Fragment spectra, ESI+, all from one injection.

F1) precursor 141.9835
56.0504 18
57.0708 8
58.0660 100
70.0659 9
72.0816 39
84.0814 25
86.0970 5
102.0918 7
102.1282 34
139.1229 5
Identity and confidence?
No annotation. The spectrum may be mixed. tR 484 s. Energy setting: 30.

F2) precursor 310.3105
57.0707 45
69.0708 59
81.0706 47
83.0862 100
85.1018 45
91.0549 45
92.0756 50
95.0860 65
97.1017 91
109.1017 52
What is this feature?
A weak lead: FA 20:1 amide, C20H39NO, [M+H]+. Estimated probability 0.64. tR 487 s. Energy setting: 30.
Peak assignments: 57.0707 C4H9+; 69.0708 C5H9+; 81.0706 C6H9+; 83.0862 C6H11+; 85.1018 C6H13+; 91.0549 C7H7+; 95.0860 C7H11+; 97.1017 C7H13+; 109.1017 C8H13+

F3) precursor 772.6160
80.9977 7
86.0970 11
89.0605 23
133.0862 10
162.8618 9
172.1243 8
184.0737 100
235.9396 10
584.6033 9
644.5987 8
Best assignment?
Small ions: 133.0862 C6H13O3+, 89.0605 C4H9O2+, 86.0970 C5H12N+. tR 487 s. Energy setting: 30.

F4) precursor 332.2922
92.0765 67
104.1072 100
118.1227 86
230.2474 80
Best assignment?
A weak lead: FA 20:1 amide, C20H39NO, [M+Na]+. Another ion of the same compound would help confirm this. Estimated probability 0.60. tR 489 s. Energy setting: 30.
Peak assignments: 104.1072 C5H14NO+; 118.1227 C6H16NO+

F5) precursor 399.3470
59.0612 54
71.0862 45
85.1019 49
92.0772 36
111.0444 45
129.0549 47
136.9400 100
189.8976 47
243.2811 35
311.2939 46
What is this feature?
Ion formula C24H47O4+; adduct and structure open. A better scan would help confirm this. Much of the strong signal is not assigned to this ion. tR 496 s. Energy setting: 30.

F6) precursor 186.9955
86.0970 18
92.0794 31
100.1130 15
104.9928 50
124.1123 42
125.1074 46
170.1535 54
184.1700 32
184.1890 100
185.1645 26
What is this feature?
Not annotated. tR 497 s. Energy setting: 30.

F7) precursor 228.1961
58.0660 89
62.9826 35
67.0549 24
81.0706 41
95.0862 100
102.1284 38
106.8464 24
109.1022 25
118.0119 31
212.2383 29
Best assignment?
Tentative composition C13H26NO2+. Estimated probability 0.90. The spectrum may be mixed. tR 498 s. Energy setting: 30.
Peak assignments: 58.0660 C3H8N+; 67.0549 C5H7+; 81.0706 C6H9+; 95.0862 C7H11+; 102.1284 C6H16N+; 109.1022 C8H13+

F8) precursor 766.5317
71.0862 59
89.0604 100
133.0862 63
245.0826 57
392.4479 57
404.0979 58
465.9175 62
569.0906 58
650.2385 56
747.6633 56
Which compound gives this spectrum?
Tentative composition C39H76NO13+. Much of the strong signal is not assigned to this ion. tR 500 s. Energy setting: 30.

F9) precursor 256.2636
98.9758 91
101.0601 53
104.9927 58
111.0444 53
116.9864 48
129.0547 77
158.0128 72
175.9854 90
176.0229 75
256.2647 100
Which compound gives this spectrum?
Tentative composition C16H34NO+. Much of the strong signal is not assigned to this ion. tR 507 s. Energy setting: 30.

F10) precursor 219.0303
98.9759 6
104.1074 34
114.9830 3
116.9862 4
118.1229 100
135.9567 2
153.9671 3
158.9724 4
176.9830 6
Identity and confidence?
No annotation. The spectrum may be mixed. tR 513 s. Energy setting: 30.

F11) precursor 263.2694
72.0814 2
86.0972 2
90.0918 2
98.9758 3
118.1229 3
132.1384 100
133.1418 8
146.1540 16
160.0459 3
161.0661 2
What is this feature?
Ion C14H35N2O2+, likely [2M+H]+ of C7H17NO; structure open. Another ion of the same compound would help confirm this. Estimated probability 0.72. tR 517 s. Energy setting: 30.
Peak assignments: 132.1384 C7H18NO+; 146.1540 C8H20NO+

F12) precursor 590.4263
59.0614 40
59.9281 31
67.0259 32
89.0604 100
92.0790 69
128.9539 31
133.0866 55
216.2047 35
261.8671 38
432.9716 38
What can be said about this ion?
[M+NH4]+ of C31H56O9; best candidate, uncertain: CCCCCCCCCc1ccc(OCCOCCOCCOCCOCCOCCOCCOCCO)cc1. Much of the strong signal is not assigned to this ion. tR 519 s. Energy setting: 30.

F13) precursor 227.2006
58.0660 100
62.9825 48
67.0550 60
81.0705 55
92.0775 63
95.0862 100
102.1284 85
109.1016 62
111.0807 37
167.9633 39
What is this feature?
Tentative composition C14H27O2+. Estimated probability 0.81. The spectrum may be mixed. tR 520 s. Energy setting: 30.
Peak assignments: 67.0550 C5H7+; 81.0705 C6H9+; 95.0862 C7H11+; 109.1016 C8H13+; 111.0807 C7H11O+

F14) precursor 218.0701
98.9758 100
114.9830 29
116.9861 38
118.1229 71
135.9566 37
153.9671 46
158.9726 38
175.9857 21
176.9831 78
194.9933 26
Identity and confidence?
Not annotated. The spectrum may be mixed. tR 524 s. Energy setting: 30.

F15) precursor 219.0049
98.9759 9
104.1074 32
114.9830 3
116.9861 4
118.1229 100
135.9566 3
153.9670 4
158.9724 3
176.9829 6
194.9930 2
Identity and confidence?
Unassigned. The spectrum may be mixed. tR 524 s. Energy setting: 30.

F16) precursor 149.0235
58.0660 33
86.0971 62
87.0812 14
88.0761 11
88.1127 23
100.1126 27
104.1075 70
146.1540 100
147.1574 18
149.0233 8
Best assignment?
Unknown. tR 526 s. Energy setting: 30.

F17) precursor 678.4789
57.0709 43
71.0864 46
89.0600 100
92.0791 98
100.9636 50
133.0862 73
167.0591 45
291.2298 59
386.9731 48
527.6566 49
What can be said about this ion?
Tentative composition C35H68NO11+. tR 526 s. Energy setting: 30.

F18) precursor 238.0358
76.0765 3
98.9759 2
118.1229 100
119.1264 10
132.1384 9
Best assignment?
No annotation. The spectrum may be mixed. tR 526 s. Energy setting: 30.

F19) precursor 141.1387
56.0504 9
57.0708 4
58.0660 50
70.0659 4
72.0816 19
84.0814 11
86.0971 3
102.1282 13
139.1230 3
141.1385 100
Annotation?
Ion C8H17N2+, likely [M+H]+ of C8H16N2; structure open. Estimated probability 0.72. tR 527 s. Energy setting: 30.
Peak assignments: 56.0504 C3H6N+ (loss of C5H11N); 57.0708 C4H9+ (loss of C4H8N2); 58.0660 C3H8N+ (loss of C5H9N); 70.0659 C4H8N+ (loss of C4H9N); 72.0816 C4H10N+ (loss of C4H7N); 84.0814 C5H10N+ (loss of C3H7N); 86.0971 C5H12N+ (loss of C3H5N); 102.1282 C6H16N+ (loss of C2HN); 141.1385 C8H17N2+ (precursor)

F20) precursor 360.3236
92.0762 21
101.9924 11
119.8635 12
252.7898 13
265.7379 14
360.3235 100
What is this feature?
Ion formula C22H43NNaO+; adduct and structure open. Another ion of the same compound would help confirm this. tR 527 s. Energy setting: 30.

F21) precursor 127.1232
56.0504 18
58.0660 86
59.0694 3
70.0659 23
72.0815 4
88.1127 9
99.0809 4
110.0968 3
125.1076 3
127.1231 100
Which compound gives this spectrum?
Ion C7H15N2+, likely [M+H]+ of C7H14N2; structure open. Estimated probability 0.71. tR 529 s. Energy setting: 30.
Peak assignments: 56.0504 C3H6N+ (loss of C4H9N); 58.0660 C3H8N+ (loss of C4H7N); 70.0659 C4H8N+ (loss of C3H7N); 72.0815 C4H10N+ (loss of C3H5N); 88.1127 C5H14N+ (loss of C2HN); 127.1231 C7H15N2+ (precursor)

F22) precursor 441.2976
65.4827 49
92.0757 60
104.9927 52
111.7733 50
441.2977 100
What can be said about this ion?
Ion formula C26H42NaO4+; adduct and structure open. Another ion of the same compound would help confirm this. Much of the strong signal is not assigned to this ion. tR 529 s. Energy setting: 30.

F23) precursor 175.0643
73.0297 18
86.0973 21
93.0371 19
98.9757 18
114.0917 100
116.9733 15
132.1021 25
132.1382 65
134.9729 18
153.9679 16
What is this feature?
Small ions: 114.0917 C6H12NO+, 86.0973 C5H12N+. The spectrum may be mixed. tR 530 s. Energy setting: 30.

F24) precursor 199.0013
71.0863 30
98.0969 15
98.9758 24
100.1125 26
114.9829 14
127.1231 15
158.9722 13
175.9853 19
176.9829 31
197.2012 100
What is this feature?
Not annotated. The spectrum may be mixed. tR 531 s. Energy setting: 30.

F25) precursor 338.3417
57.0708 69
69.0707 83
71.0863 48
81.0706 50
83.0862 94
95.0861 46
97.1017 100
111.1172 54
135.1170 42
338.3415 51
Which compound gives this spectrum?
Likely the lipid FA 22:1 amide (C22H43NO, [M+H]+). Estimated probability 0.85. tR 534 s. Energy setting: 30.
Peak assignments: 57.0708 C4H9+; 69.0707 C5H9+; 71.0863 C5H11+; 81.0706 C6H9+; 83.0862 C6H11+; 95.0861 C7H11+; 97.1017 C7H13+; 111.1172 C8H15+; 135.1170 C10H15+; 338.3415 C22H44NO+ (precursor)

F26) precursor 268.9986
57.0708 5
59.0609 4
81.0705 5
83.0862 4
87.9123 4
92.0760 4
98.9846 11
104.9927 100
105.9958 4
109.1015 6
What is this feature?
Probably not a sample metabolite as such: salt cluster ion, C6H9O6Na4+. Estimated probability 0.97. tR 536 s. Energy setting: 30.

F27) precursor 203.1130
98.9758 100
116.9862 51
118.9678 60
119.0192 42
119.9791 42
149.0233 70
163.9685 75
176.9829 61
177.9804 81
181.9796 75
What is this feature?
Unknown. The spectrum may be mixed. tR 538 s. Energy setting: 30.

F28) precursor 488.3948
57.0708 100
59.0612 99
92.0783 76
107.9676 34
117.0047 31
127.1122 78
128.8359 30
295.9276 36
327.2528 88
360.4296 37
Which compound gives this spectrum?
Tentative composition C27H54NO6+. tR 540 s. Energy setting: 30.

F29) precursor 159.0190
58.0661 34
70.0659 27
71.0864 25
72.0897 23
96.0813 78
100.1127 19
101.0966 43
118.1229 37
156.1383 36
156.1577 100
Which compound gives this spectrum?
No annotation. The spectrum may be mixed. tR 540 s. Energy setting: 30.

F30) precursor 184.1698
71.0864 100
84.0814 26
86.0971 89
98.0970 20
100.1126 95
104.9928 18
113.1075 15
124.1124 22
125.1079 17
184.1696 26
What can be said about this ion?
Ion C11H22NO+, likely [M+H]+ of C11H21NO; structure open. Estimated probability 0.84. The spectrum may be mixed. tR 540 s. Energy setting: 30.
Peak assignments: 71.0864 C5H11+; 84.0814 C5H10N+; 86.0971 C5H12N+ (loss of C6H10O); 98.0970 C6H12N+ (loss of C5H10O); 100.1126 C6H14N+ (loss of C5H8O); 124.1124 C8H14N+ (loss of C3H8O); 184.1696 C11H22NO+ (precursor)

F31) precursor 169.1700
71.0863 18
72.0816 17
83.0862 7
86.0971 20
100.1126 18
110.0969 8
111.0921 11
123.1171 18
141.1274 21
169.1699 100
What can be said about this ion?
Tentative composition C10H21N2+. Estimated probability 0.56. tR 541 s. Energy setting: 30.
Peak assignments: 71.0863 C5H11+ (loss of C5H10N2); 72.0816 C4H10N+ (loss of C6H11N); 83.0862 C6H11+ (loss of C4H10N2); 86.0971 C5H12N+ (loss of C5H9N); 100.1126 C6H14N+ (loss of C4H7N); 110.0969 C7H12N+ (loss of C3H9N); 111.0921 C6H11N2+ (loss of C4H10); 123.1171 C9H15+ (loss of CH6N2); 169.1699 C10H21N2+ (precursor)

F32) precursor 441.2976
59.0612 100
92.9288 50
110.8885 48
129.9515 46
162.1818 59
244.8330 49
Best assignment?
Ion formula C26H42NaO4+; adduct and structure open. Another ion of the same compound would help confirm this. Much of the strong signal is not assigned to this ion. tR 542 s. Energy setting: 30.

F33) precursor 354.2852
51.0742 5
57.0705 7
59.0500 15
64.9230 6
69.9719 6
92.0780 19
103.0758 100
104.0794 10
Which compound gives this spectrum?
Ion C17H40NO6+, likely [M+NH4]+ of C17H36O6; structure open. A better scan would help confirm this. Estimated probability 0.88. tR 545 s. Energy setting: 30.
Chance of each structure for C17H36O6 [M+NH4]+: CCCCOCCOCCOCOCCOCCOCCCC 38%; something else 62%
Peak assignments: 57.0705 C4H9+; 59.0500 C3H7O+; 103.0758 C5H11O2+

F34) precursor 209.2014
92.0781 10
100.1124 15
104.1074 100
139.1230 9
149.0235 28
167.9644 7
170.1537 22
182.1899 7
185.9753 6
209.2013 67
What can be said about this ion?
Tentative composition C13H25N2+. This spectrum alone may not be enough to confirm it. Much of the strong signal is not assigned to this ion. tR 548 s. Energy setting: 30.

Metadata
Source: Homo sapiens
Acquired on: Thermo Q Exactive Orbitrap
Strain: K562
Genotype: IFITM3 overexpression
Material: cultured cells
Sample: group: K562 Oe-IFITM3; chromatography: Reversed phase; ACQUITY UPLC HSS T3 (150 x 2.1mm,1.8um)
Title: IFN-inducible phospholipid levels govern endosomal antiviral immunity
